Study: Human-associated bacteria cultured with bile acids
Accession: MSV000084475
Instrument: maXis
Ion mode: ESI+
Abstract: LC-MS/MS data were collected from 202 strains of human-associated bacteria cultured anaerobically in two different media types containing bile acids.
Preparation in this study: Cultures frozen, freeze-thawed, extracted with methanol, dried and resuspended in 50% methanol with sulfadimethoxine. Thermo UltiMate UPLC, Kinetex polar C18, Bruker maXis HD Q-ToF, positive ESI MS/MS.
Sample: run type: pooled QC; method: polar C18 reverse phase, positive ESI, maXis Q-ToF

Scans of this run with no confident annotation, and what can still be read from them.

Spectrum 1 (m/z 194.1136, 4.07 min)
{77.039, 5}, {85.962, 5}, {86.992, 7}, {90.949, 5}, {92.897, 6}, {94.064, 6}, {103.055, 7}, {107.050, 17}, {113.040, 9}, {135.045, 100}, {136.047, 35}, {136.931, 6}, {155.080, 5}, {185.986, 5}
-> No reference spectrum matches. Formula: undetermined.

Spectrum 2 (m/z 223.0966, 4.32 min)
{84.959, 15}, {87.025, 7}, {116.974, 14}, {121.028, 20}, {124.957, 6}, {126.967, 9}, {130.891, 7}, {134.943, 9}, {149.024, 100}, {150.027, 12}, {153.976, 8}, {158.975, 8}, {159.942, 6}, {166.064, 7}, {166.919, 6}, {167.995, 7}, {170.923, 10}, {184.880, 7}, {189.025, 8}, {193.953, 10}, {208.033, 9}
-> C12H15O4+; most likely C12H14O4 as [M+H]+. No structure assigned. Estimated probability 0.89.
Possible structures for C12H14O4 [M+H]+ (probability): Diethyl phthalate, CCOC(=O)c1ccccc1C(=O)OCC: 0.29 | Monobutyl phthalate, CCCCOC(=O)c1ccccc1C(=O)O: 0.08 | something else: 0.63

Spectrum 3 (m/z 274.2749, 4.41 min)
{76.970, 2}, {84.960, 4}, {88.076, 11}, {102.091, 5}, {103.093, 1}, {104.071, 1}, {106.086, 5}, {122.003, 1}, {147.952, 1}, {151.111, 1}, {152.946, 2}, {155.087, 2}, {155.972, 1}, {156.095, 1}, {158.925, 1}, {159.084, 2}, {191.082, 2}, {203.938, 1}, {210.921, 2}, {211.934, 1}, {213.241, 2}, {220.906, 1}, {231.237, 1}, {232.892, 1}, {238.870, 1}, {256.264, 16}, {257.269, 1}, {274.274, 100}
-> C16H36NO2+; most likely C16H35NO2 as [M+H]+. No structure assigned. Estimated probability 0.88.
Possible structures (probability): Lauryldiethanolamine, CCCCCCCCCCCCN(CCO)CCO as [M+H]+: 0.35 | Palmitic acid, CCCCCCCCCCCCCCCC(=O)O as [M+NH4]+: 0.30 | something else: 0.35
